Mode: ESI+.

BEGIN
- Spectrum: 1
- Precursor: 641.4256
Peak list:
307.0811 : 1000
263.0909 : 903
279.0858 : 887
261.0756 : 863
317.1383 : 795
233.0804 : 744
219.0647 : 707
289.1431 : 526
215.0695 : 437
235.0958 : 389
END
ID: Ion formula probably C35H61O10+. Another ion of the same compound would help confirm this. RT = 6.7 min.
Peak formulas, by exact mass: 317.1383: C18H21O5+; 307.0811: C15H15O7+; 289.1431: C17H21O4+; 279.0858: C14H15O6+; 263.0909: C14H15O5+; 261.0756: C14H13O5+; 235.0958: C13H15O4+; 233.0804: C13H13O4+; 219.0647: C12H11O4+; 215.0695: C13H11O3+

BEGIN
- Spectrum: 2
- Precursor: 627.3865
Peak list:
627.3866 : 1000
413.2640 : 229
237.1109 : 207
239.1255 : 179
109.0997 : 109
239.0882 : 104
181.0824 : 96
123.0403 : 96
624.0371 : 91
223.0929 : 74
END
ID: Ion formula probably C35H56NaO8+. RT = 6.8 min.
Peak formulas, by exact mass: 627.3866: C35H56NaO8+ precursor; 413.2640: C24H38NaO4+; 239.0882: C10H16NaO5+; 237.1109: C13H17O4+; 223.0929: C10H16NaO4+; 181.0824: C8H14NaO3+; 109.0997: C8H13+

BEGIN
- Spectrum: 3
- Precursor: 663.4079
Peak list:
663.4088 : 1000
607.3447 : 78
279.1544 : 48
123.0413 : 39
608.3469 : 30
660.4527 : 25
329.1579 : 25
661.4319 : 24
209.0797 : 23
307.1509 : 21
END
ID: Likely formula C35H60O10 ([M+Na]+, ion C35H60NaO10+). A better scan would help confirm this. RT = 6.8 min.
Peak formulas, by exact mass: 663.4088: C35H60NaO10+ precursor; 607.3447: C31H52NaO10+; 329.1579: C16H25O7+; 307.1509: C15H24NaO5+; 279.1544: C14H24NaO4+

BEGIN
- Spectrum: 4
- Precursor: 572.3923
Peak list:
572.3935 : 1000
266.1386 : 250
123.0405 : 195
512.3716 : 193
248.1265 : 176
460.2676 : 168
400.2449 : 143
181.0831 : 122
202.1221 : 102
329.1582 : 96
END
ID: Mass differences fit C2H4O2 to 512.3716. Formula: undetermined. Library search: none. RT = 6.8 min

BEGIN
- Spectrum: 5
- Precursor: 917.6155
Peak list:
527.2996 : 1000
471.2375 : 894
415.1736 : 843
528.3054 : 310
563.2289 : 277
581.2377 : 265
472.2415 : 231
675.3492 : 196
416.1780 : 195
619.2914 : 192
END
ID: [M+H]+ of C56H84O10; best candidate, uncertain: CC(C)(C)c1cc(CCC(=O)OCC(CO)(COC(=O)CCc2cc(C(C)(C)C)c(O)c(C(C)(C)C)c2)COC(=O)CCc2cc(C(C)(C)C)c(O)c(C(C)(C)C)c2)cc(C(C)(C)C)c1O. A better scan would help confirm this. RT = 7.0 min.
Ranked candidates for C56H84O10 [M+H]+: 0.68 CC(C)(C)c1cc(CCC(=O)OCC(CO)(COC(=O)CCc2cc(C(C)(C)C)c(O)c(C(C)(C)C)c2)COC(=O)CCc2cc(C(C)(C)C)c(O)c(C(C)(C)C)c2)cc(C(C)(C)C)c1O; 0.32 not listed
Peak formulas, by exact mass: 675.3492: C40H51O9+; 581.2377: C32H37O10+; 527.2996: C31H43O7+; 471.2375: C27H35O7+; 415.1736: C23H27O7+

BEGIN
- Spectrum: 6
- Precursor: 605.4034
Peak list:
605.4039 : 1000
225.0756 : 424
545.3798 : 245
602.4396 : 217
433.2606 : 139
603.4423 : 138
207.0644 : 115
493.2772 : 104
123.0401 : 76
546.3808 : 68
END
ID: Mass differences fit C2H4O2 to 545.3798. Formula: undetermined. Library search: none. RT = 7.1 min

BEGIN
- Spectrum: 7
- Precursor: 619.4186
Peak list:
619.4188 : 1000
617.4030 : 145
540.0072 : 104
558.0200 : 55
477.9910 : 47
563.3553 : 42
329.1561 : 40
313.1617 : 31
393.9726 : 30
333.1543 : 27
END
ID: Mass differences fit C4H8 to 563.3553. Formula: undetermined. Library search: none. RT = 7.1 min

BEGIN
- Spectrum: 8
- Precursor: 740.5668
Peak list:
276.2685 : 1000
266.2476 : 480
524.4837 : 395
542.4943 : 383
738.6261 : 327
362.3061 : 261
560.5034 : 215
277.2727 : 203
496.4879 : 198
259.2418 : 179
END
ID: Likely formula C42H77NO9 ([M+H]+, ion C42H78NO9+). RT = 7.2 min.
Peak formulas, by exact mass: 560.5034: C36H66NO3+; 496.4879: C35H62N+; 276.2685: C19H34N+; 266.2476: C17H32NO+; 259.2418: C19H31+

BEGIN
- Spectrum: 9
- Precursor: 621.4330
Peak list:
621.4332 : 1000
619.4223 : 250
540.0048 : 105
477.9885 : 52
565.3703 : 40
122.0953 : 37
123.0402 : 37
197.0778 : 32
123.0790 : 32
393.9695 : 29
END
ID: Mass differences fit C4H8 to 565.3703. By mass alone: 122.0953 C8H12N+. Formula: undetermined. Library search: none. RT = 7.2 min

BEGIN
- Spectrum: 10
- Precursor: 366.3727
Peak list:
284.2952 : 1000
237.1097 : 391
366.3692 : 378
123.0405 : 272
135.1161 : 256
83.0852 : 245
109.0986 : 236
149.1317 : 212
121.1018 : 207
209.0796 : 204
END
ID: Ion formula probably C24H48NO+. RT = 7.3 min

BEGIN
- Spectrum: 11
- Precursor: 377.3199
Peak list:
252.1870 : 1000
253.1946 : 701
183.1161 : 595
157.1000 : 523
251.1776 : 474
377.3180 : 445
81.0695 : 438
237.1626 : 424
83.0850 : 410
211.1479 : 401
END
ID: Ion formula probably C28H41+. RT = 7.3 min.
Ranked candidates: 0.08 CC(C)C(C)C=CC(C)C1CC=C2C3=C(CCC21C)C1(C)CCC(O)CC1=CC3 as [M+H-H2O]+; 0.07 CC(C)C(C)C=CC(C)C1CCC2C3=CC=C4C=CCCC4(C)C3=CCC21C as [M+H]+; 0.85 not listed
Peak formulas, by exact mass: 377.3180: C28H41+ precursor; 253.1946: C19H25+; 252.1870: C19H24+•; 251.1776: C19H23+; 237.1626: C18H21+; 211.1479: C16H19+; 183.1161: C14H15+; 157.1000: C12H13+; 83.0850: C6H11+; 81.0695: C6H9+

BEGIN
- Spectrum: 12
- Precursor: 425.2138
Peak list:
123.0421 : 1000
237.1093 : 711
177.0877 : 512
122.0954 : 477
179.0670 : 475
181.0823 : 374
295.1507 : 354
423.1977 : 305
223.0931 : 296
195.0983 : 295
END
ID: Likely formula C20H34O8 ([M+Na]+, ion C20H34NaO8+). RT = 7.4 min.
Peak formulas, by exact mass: 295.1507: C14H24NaO5+; 237.1093: C11H18NaO4+; 223.0931: C10H16NaO4+; 195.0983: C9H16NaO3+; 181.0823: C8H14NaO3+; 179.0670: C8H12NaO3+; 177.0877: C9H14NaO2+

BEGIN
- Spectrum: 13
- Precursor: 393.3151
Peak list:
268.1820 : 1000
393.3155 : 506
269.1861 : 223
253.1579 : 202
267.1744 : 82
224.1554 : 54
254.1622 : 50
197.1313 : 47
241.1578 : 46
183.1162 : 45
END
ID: Likely formula C28H40O ([M+H]+, ion C28H41O+). A better scan would help confirm this. RT = 7.4 min.
Ranked candidates for C28H40O [M+H]+: 0.30 ergosta-4,6,8,22-tetraen-3-one, CC(C)C(C)C=CC(C)C1CCC2C3=C(CCC21C)C1(C)CCC(=O)C=C1C=C3; 0.70 not listed
Peak formulas, by exact mass: 393.3155: C28H41O+ precursor; 268.1820: C19H24O+•; 267.1744: C19H23O+; 253.1579: C18H21O+; 241.1578: C17H21O+; 197.1313: C15H17+; 183.1162: C14H15+

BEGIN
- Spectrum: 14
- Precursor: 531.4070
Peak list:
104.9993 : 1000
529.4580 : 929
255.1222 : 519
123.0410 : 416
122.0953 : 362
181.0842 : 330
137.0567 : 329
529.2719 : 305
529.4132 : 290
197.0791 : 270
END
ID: Composition C30H59O5S+; not identified further. A better scan would help confirm this. RT = 7.5 min

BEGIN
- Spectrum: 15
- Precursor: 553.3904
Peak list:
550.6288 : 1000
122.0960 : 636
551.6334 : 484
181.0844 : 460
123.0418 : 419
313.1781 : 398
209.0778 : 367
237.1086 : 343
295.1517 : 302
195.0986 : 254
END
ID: Ion formula probably C30H58NaO5S+. Another ion of the same compound would help confirm this. RT = 7.5 min

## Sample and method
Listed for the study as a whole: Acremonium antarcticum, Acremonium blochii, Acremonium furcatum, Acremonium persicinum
Instrument: impact HD
Preparation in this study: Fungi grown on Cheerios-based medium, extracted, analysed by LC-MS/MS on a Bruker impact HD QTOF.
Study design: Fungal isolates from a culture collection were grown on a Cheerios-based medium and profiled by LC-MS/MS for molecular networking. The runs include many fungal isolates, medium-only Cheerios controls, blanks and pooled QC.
Medium: Cheerios-based medium
Method: LC-MS/MS, Bruker impact HD
Title: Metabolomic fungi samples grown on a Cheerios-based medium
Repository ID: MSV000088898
